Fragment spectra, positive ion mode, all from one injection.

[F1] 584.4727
87.0437[36], 89.0593[805] = C4H9O2+, 107.0700[60] = C4H11O3+, 130.0860[30], 133.0856[999] = C6H13O3+, 177.1117[273] = C8H17O4+, 239.1481[32], 283.1742[34], 327.2010[36], 371.2263[82] = C16H35O9+
Annotation?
Tentatively CCCCCCCCCCCCCCOCCOCCOCCOCCOCCOCCOCCOCCO or a related isomer (C30H62O9, [M+NH4]+). Observed at 10.6 min.
Ranked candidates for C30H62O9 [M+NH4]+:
  CCCCCCCCCCCCCCOCCOCCOCCOCCOCCOCCOCCOCCO, p=60%
  other, p=40%

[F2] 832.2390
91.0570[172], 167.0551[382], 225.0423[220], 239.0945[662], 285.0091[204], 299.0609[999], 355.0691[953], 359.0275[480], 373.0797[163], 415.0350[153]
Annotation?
Likely siloxane background ion. Observed at 10.8 min.

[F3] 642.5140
57.0706[70] = C4H9+, 71.0852[211] = C5H11+, 85.1007[181] = C6H13+, 87.0436[81] = C4H7O2+, 89.0593[999] = C4H9O2+, 97.1008[72] = C7H13+, 107.0701[88] = C4H11O3+, 117.0904[116] = C6H13O2+, 133.0856[937] = C6H13O3+, 177.1117[207] = C8H17O4+
Best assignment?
Tentatively CCCCCCCCCCCCCCCOCCOCCOCCOCCOCCOCCOCCOCCOCCO or a related isomer (C33H68O10, [M+NH4]+). Observed at 10.9 min.
Ranked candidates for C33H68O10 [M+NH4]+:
  CCCCCCCCCCCCCCCOCCOCCOCCOCCOCCOCCOCCOCCOCCO, p=56%
  other, p=44%

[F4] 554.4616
57.0704[72] = C4H9+, 71.0850[169] = C5H11+, 85.1006[183] = C6H13+, 87.0435[59] = C4H7O2+, 89.0592[999], 97.1009[57] = C7H13+, 107.0696[79] = C4H11O3+, 117.0903[53] = C6H13O2+, 133.0854[812], 177.1115[221]
What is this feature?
Tentatively CCCCCCCCCCCCCCCOCCOCCOCCOCCOCCOCCOCCO or a related isomer (C29H60O8, [M+NH4]+). Observed at 10.9 min.
Ranked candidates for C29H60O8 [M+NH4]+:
  CCCCCCCCCCCCCCCOCCOCCOCCOCCOCCOCCOCCO, p=64%
  other, p=36%

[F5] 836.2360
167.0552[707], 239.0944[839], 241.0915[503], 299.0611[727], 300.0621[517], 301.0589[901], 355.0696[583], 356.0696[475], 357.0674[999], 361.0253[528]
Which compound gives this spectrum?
No confident formula. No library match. Observed at 10.9 min.

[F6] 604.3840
87.0436[223] = C4H7O2+, 121.0644[79] = C8H9O+, 163.0749[158] = C10H11O2+, 177.1269[999] = C12H17O+ (piece *Cc1cc(C)c(O)c(C(C)(C)C)c1), 207.1010[692] = C12H15O3+, 219.1374[113] = C14H19O2+ (piece *C(=O)CCc1cc(C)c(O)c(C(C)(C)C)c1), 263.1634[716] = C16H23O3+ (piece *CCOC(=O)CCc1cc(C)c(O)c(C(C)(C)C)c1)
Which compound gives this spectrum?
[M+NH4]+ of C34H50O8, probably Cc1cc(CCC(=O)OCCOCCOCCOC(=O)CCc2cc(C)c(O)c(C(C)(C)C)c2)cc(C(C)(C)C)c1O. Observed at 11.1 min.
Ranked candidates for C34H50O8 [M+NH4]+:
  Cc1cc(CCC(=O)OCCOCCOCCOC(=O)CCc2cc(C)c(O)c(C(C)(C)C)c2)cc(C(C)(C)C)c1O, p=85%
  other, p=15%

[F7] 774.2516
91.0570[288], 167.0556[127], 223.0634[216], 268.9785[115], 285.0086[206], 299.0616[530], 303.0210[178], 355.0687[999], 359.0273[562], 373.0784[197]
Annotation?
Likely siloxane background ion. Observed at 11.1 min.

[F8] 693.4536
69.0444[146], 73.0285[80] = C3H5O2+, 211.0934[383] = C9H16NaO4+, 227.1268[128] = C12H19O4+, 437.2124[342] = C21H34NaO8+, 483.3652[90], 505.3495[592], 505.4196[74], 519.4370[119] = C31H60NaO4+ (loss of C6H6O6), 693.4504[999] = C37H66NaO10+ precursor
What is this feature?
Best ion formula, uncertain: C37H66NaO10+. Observed at 11.1 min.

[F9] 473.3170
103.0383[15], 305.1291[135] = C17H22O3P+ (loss of C12H24), 361.1917[999] = C21H30O3P+ (loss of C8H16), 385.2111[10], 417.2540[220] = C25H38O3P+ (loss of C4H8)
What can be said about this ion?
Best ion formula, uncertain: C29H46O3P+. Observed at 11.3 min.
Ranked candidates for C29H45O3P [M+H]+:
  CC(C)(C)c1ccc(OP(C)(=O)Oc2ccc(C(C)(C)C)cc2C(C)(C)C)c(C(C)(C)C)c1, p=30%
  bis(2,4-ditert-butylphenyl) methyl phosphite, COP(Oc1ccc(C(C)(C)C)cc1C(C)(C)C)Oc1ccc(C(C)(C)C)cc1C(C)(C)C, p=11%
  Cc1cc(C(C)(C)C)c(OP(O)Oc2ccc(C(C)(C)C)cc2C(C)(C)C)c(C(C)(C)C)c1, p=4%
  Cc1cc(C(C)(C)C)cc(C(C)(C)C)c1OP(O)Oc1ccc(C(C)(C)C)cc1C(C)(C)C, p=3%
  other, p=52%

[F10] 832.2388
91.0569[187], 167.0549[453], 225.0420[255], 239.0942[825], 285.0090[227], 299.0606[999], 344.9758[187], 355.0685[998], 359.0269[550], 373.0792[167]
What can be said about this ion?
Likely siloxane background ion. Observed at 11.3 min.

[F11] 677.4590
195.0987[177] = C9H16NaO3+, 211.0935[200] = C9H16NaO4+, 227.1273[84] = C12H19O4+, 421.2184[464] = C21H34NaO7+, 467.3718[107] = C28H51O5+, 489.3535[449] = C28H50NaO5+ (loss of C9H16O4), 490.3581[85], 505.3483[400] = C28H50NaO6+ (loss of C9H16O3), 506.3521[78], 677.4572[999] = C37H66NaO9+ precursor
What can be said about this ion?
Best ion formula, uncertain: C37H66NaO9+. Observed at 11.4 min.

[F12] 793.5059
212.1014[10], 313.2362[63] = C18H33O4+, 378.3027[10], 402.2227[10], 481.2747[204] = C24H42NaO8+, 482.2785[26], 535.3218[93] = C28H48NaO8+, 536.3247[17], 681.3783[53] = C34H58NaO12+ (loss of C8H16), 793.5046[999] = C42H74NaO12+ precursor
What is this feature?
Best ion formula, uncertain: C42H74NaO12+. Observed at 11.5 min.
Ranked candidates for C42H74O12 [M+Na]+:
  CCCCC(CC)COC(=O)CCCCC(=O)OCC(C)COC(=O)CCCCC(=O)OCC(C)COC(=O)CCCCC(=O)OCC(CC)CCCC (in silico), p=11%
  other, p=89%

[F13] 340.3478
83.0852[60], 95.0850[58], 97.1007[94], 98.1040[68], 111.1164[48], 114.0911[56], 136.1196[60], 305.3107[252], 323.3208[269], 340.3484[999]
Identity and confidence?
Neutral losses: NH3 to 323.3208, H2O + NH3 to 305.3107. Low-mass fragments fit 114.0911 C6H12NO+, 111.1164 C8H15+, 97.1007 C7H13+, 95.0850 C7H11+, 83.0852 C6H11+. No confident formula. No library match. Observed at 11.5 min.

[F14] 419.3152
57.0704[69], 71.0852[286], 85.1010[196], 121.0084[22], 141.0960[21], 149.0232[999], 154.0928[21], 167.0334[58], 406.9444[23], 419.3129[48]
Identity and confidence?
Ranked ion formulas (unconfirmed): C26H43O4+, score 0.85. The first would be C26H42O4 as [M+H]+. Under C26H43O4+: fragment formulas: 167.0334 C8H7O4+, 149.0232 C8H5O3+, 85.1010 C6H13+, 71.0852 C5H11+, 57.0704 C4H9+. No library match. Observed at 11.6 min.

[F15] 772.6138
71.0861[136] = C5H11+, 85.1014[170] = C6H13+, 89.0593[999] = C4H9O2+, 133.0855[852] = C6H13O3+, 177.1120[248] = C8H17O4+, 199.0087[102] = C4H7O9+, 217.0166[80], 350.7700[60], 512.3232[67], 691.0952[65]
Identity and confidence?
Tentatively CCCCCCCCCCCCCCCCCCOCCOCCOCCOCCOCCOCCOCCOCCOCCOCCOCCO or a related isomer (C40H82O12, [M+NH4]+). Likely class: Organooxygen compounds. Observed at 11.6 min.
Ranked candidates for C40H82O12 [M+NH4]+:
  CCCCCCCCCCCCCCCCCCOCCOCCOCCOCCOCCOCCOCCOCCOCCOCCOCCO, p=52%
  other, p=48%

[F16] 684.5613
71.0854[181] = C5H11+, 73.0650[61] = C4H9O+, 85.1007[193] = C6H13+, 87.0443[79] = C4H7O2+, 89.0593[999], 97.1014[96] = C7H13+, 107.0702[96] = C4H11O3+, 117.0906[56] = C6H13O2+, 133.0856[705], 177.1113[126]
Best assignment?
Tentatively CCCCCCCCCCCCCCCCCCOCCOCCOCCOCCOCCOCCOCCOCCOCCO or a related isomer (C36H74O10, [M+NH4]+). Observed at 11.6 min.
Ranked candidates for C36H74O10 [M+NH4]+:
  CCCCCCCCCCCCCCCCCCOCCOCCOCCOCCOCCOCCOCCOCCOCCO, p=54%
  other, p=46%

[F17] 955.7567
245.2287[24], 263.2374[40], 321.2390[575] = C18H34NaO3+, 322.2446[43], 337.2732[148] = C21H37O3+, 361.2736[28], 543.3967[26], 657.5048[999], 658.5097[230], 955.7541[670] = C57H104NaO9+ precursor
Which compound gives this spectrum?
Best ion formula, uncertain: C57H104NaO9+. Observed at 11.7 min.

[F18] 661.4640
109.1010[69] = C8H13+, 195.0989[321] = C9H16NaO3+, 383.2422[78] = C21H35O6+, 405.2241[604] = C21H34NaO6+, 406.2274[178], 467.3722[249] = C28H51O5+ (loss of C9H15NaO3), 468.3757[103], 489.3542[971] = C28H50NaO5+ (loss of C9H16O3), 490.3575[422], 661.4620[999] = C37H66NaO8+ precursor
Identity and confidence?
Best ion formula, uncertain: C37H66NaO8+. Observed at 11.7 min.

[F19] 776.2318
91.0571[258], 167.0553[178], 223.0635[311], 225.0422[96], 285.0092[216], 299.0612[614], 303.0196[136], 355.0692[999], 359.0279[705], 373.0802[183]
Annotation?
Likely siloxane background ion. Observed at 11.8 min.

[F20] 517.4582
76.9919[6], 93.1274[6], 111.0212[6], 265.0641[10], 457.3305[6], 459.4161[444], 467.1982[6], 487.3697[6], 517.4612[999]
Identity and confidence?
Ranked ion formulas (unconfirmed): C32H62NaO3+, score 0.10. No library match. Observed at 11.8 min.

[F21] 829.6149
184.7951[34], 195.0989[77] = C9H16NaO3+, 229.1438[58], 267.0715[32], 321.2396[240] = C18H34NaO3+, 337.2715[121], 531.3635[999] = C30H52NaO6+, 657.5037[259] = C39H70NaO6+ (loss of C9H16O3), 793.9709[35], 829.6097[657] = C48H86NaO9+ precursor
What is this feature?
Best ion formula, uncertain: C48H86NaO9+. Observed at 11.9 min.

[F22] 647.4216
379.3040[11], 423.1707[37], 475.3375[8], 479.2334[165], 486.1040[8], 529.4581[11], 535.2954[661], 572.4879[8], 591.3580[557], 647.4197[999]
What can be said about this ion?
Neutral losses: C4H8 to 591.3580. Ranked ion formulas (unconfirmed): C30H63O14+, score 0.41. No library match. Observed at 12.0 min.

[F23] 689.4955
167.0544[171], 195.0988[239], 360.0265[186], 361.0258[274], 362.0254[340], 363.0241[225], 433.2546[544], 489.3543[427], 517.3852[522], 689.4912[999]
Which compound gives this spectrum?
Composition C39H70NaO8+; not identified further. This scan alone may not settle the call. Observed at 12.1 min.

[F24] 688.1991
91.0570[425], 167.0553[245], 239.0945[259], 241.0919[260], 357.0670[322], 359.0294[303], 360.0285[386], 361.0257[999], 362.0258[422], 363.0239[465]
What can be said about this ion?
No confident formula. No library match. Observed at 12.2 min.

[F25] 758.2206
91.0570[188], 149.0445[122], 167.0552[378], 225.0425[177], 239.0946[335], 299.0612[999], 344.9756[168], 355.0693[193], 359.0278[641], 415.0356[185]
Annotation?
Likely siloxane background ion. Observed at 12.2 min.

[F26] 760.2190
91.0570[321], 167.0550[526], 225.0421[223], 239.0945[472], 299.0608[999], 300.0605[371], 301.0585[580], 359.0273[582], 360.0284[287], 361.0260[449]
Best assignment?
Likely siloxane background ion. Observed at 12.2 min.

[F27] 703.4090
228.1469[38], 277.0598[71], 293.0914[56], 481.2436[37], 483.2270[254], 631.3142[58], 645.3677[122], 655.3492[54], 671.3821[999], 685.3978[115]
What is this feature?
Neutral losses: H2O to 685.3978, CH4O to 671.3821. No confident formula. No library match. Observed at 12.5 min.

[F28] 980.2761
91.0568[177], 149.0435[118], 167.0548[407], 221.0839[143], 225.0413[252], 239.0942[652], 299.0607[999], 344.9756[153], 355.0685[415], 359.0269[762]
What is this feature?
Likely siloxane background ion. Observed at 13.5 min.

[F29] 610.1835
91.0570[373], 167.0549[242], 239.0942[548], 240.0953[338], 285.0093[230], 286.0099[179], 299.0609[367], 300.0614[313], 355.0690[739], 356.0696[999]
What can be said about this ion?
Likely siloxane background ion. Observed at 13.8 min.

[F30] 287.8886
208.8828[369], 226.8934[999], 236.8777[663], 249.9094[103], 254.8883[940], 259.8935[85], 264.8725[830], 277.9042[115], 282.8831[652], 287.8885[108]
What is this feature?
Likely inorganic or metal-containing ion. Observed at 13.9 min.

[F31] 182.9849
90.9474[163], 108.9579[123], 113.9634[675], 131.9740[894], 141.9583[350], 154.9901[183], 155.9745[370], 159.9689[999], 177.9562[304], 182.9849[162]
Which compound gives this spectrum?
Likely inorganic or metal-containing ion. Observed at 14.0 min.

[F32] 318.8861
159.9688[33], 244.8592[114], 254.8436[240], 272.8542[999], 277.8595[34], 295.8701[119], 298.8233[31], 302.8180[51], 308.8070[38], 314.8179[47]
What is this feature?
Likely inorganic or metal-containing ion. Observed at 14.0 min.

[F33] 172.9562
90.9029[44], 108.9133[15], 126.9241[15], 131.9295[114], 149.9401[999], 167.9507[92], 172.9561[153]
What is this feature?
Likely inorganic or metal-containing ion. Observed at 14.0 min.

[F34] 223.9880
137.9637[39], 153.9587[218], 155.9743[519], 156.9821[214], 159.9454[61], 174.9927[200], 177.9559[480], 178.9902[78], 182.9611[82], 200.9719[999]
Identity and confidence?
Likely inorganic or metal-containing ion. Observed at 14.0 min.

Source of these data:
Acquired on: LTQ Orbitrap Elite
Sample: run type: blank; method: LC-MS/MS positive mode, LTQ Orbitrap Elite
Dataset: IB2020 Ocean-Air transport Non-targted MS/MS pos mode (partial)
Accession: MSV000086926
